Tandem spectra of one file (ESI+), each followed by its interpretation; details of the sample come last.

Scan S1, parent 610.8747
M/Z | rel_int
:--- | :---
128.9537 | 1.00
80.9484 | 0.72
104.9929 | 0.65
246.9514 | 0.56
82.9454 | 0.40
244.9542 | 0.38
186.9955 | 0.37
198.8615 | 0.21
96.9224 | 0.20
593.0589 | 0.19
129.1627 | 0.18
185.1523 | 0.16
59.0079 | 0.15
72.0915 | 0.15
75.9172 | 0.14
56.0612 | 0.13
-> Likely inorganic or metal-containing ion. Confidence 0.80. The spectrum may be mixed. Eluted at 0.2 min.

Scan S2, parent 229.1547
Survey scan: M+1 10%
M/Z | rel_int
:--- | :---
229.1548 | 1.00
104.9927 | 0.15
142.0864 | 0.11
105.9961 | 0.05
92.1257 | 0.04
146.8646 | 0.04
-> The ion is C11H21N2O3+. This scan alone may not settle the call. Eluted at 0.2 min.

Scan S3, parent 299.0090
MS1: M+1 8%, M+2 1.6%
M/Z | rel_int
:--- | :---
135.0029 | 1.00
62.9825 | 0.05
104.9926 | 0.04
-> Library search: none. No confident formula. Eluted at 0.2 min.

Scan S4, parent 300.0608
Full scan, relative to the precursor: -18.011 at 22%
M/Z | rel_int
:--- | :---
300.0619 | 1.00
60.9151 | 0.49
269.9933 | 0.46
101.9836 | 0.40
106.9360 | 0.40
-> Likely inorganic or metal-containing ion. Confidence 0.65. Eluted at 0.1 min.

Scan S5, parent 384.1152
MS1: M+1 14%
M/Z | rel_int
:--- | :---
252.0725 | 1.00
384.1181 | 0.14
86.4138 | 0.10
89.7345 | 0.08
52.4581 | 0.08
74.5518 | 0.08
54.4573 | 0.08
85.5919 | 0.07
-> [M+H]+ of C14H17N5O8; best candidate, uncertain: S-N6-succinyladenosine, O=C(O)CC(Nc1ncnc2c1ncn2C1OC(CO)C(O)C1O)C(=O)O. This scan alone may not settle the call. Confidence 0.57. Eluted at 0.2 min.
Structure candidates for C14H17N5O8 [M+H]+, most likely first: S-N6-succinyladenosine, O=C(O)CC(Nc1ncnc2c1ncn2C1OC(CO)C(O)C1O)C(=O)O 57%; something else 43%

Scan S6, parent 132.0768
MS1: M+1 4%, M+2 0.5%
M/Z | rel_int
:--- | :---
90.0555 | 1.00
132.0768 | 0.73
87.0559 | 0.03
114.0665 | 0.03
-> Likely Creatine, CN(CC(=O)O)C(=N)N (C4H9N3O2, [M+H]+). Class: Carboxylic acids and derivatives. Confidence 0.86. Eluted at 0.2 min.
Fragment ions: m/z 132.0768 C4H10N3O2+ (precursor); m/z 90.0555 C3H8NO2+ loss of CH2N2
Structure candidates for C4H9N3O2 [M+H]+, most likely first: Creatine, CN(CC(=O)O)C(=N)N 86%; something else 14%

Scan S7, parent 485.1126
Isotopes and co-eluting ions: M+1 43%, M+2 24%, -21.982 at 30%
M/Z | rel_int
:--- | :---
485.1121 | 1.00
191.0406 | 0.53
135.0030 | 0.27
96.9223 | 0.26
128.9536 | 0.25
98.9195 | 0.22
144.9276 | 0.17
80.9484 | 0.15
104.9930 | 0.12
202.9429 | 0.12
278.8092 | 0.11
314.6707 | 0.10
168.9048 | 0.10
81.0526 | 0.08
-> Best ion formula, uncertain: C23H21F3N2NaO3S+. Another ion of the same compound would help confirm this. Eluted at 0.3 min.

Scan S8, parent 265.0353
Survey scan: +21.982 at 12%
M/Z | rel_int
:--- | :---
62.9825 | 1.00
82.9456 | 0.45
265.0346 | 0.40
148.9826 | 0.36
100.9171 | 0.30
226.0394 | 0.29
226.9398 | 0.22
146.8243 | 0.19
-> Likely inorganic or metal-containing ion. Confidence 0.80. Eluted at 0.3 min.

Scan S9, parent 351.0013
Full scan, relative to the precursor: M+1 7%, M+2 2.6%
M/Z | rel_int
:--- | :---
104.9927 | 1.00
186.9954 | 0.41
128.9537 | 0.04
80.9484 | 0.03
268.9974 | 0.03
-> Probably not a sample metabolite as such: salt cluster ion, C8H12O8Na5+. Confidence 0.97. Eluted at 0.2 min.

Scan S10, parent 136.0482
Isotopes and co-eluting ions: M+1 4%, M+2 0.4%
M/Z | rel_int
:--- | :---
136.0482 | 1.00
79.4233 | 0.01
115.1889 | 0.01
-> Best ion formula, uncertain: C4H7N3NaO+. Another ion of the same compound would help confirm this. Eluted at 0.2 min.

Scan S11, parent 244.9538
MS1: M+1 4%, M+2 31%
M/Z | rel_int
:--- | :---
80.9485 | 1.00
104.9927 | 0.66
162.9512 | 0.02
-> Likely inorganic or metal-containing ion. Confidence 0.80. Eluted at 0.2 min.

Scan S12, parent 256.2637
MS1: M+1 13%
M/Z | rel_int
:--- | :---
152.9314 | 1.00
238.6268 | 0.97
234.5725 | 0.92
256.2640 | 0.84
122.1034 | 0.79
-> Best ion formula, uncertain: C16H34NO+. This scan alone may not settle the call. Some main peaks are unassigned, so the spectrum may be mixed. Eluted at 0.1 min.

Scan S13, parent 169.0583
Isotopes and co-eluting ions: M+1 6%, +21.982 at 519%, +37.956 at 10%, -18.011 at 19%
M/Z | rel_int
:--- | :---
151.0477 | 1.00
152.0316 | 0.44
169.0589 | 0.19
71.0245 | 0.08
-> Tentatively Glutamine, NC(=O)CCC(N)C(=O)O or a related isomer (C5H10N2O3, [M+Na]+). Confidence 0.52. Eluted at 0.2 min.
Fragment ions: m/z 169.0589 C5H10N2NaO3+ (precursor); m/z 152.0316 C5H7NNaO3+ loss of NH3; m/z 151.0477 C5H8N2NaO2+ loss of H2O; m/z 71.0245 C2H3N2O+ loss of C3H7NaO2
Structure candidates for C5H10N2O3 [M+Na]+, most likely first: Glutamine, NC(=O)CCC(N)C(=O)O 48%; Isoglutamine, NC(=O)C(N)CCC(=O)O 3%; something else 49%

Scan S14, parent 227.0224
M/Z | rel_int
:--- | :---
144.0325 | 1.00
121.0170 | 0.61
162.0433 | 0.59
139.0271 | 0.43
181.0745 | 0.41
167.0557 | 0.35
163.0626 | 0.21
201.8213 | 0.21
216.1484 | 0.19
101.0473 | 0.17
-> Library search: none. Candidate ion formulas, none certain: C9H8ClN2O3+ (58% of fragment height). The spectrum may be mixed. Eluted at 0.1 min.

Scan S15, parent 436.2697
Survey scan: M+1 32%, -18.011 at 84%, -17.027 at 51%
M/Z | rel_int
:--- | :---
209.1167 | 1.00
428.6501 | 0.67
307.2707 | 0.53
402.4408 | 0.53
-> Best ion formula, uncertain: C24H38NO6+. Some main peaks are unassigned, so the spectrum may be mixed. Eluted at 0.1 min.

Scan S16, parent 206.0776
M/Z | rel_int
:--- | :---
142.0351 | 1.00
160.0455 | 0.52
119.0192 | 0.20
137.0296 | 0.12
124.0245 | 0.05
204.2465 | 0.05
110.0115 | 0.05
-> Probably not a sample metabolite as such: magnesium adduct ion, MgC8H12N3O2+. Confidence 0.63. The spectrum may be mixed. Eluted at 0.1 min.

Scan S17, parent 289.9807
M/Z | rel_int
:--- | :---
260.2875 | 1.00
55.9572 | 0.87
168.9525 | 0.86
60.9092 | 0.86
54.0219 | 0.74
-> Likely inorganic or metal-containing ion. This scan alone may not settle the call. Confidence 0.78. Eluted at 0.2 min.

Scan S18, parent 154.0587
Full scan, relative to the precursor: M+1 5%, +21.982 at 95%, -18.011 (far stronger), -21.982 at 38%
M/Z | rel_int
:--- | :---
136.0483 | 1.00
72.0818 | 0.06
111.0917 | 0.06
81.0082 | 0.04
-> Likely formula C4H9N3O2 ([M+Na]+, ion C4H9N3NaO2+). Confidence 0.86. Eluted at 0.2 min.
Fragment ions: m/z 136.0483 C4H7N3NaO+ loss of H2O; m/z 81.0082 C3HN2O+ loss of CH8NNaO
Structure candidates for C4H9N3O2 [M+Na]+, most likely first: Creatine, CN(CC(=O)O)C(=N)N 30%; 2-carbamimidamidopropanoic acid, CC(NC(=N)N)C(=O)O 8%; something else 62%

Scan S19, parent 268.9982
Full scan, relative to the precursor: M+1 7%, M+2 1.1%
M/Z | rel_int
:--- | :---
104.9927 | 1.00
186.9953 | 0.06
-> Probably not a sample metabolite as such: salt cluster ion, C6H9O6Na4+. Confidence 0.97. Eluted at 0.2 min.

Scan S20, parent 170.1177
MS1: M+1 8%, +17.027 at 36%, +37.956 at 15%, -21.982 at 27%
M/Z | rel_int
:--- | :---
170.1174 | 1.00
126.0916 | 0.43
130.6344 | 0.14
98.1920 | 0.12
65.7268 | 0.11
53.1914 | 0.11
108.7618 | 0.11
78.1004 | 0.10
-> The ion is C9H16NO2+. This scan alone may not settle the call. Eluted at 0.1 min.

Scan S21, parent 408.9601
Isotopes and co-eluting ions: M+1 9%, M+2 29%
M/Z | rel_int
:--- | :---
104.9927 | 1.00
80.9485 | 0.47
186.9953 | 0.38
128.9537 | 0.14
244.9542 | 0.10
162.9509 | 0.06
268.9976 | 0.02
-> Probably not a sample metabolite as such: salt cluster ion, C8H12O8ClNa6+. Confidence 0.95. Eluted at 0.2 min.

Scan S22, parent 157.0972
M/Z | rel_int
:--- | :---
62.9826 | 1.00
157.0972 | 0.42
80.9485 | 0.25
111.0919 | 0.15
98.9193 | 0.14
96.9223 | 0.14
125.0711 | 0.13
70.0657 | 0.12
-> Likely formula C7H12N2O2 ([M+H]+, ion C7H13N2O2+). Some main peaks are unassigned, so the spectrum may be mixed. The spectrum may be mixed. Eluted at 0.2 min.

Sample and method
Source: Homo sapiens
Acquired on: Thermo Scientific Q Exactive Orbitrap
Material: cerebrospinal fluid
Time: 6 months after transplantation
Clinical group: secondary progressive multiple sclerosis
Method: lipidomics positive mode
Treatment: intracerebroventricular transplantation of allogeneic neural stem cells
Sample: time group: FU6
Title: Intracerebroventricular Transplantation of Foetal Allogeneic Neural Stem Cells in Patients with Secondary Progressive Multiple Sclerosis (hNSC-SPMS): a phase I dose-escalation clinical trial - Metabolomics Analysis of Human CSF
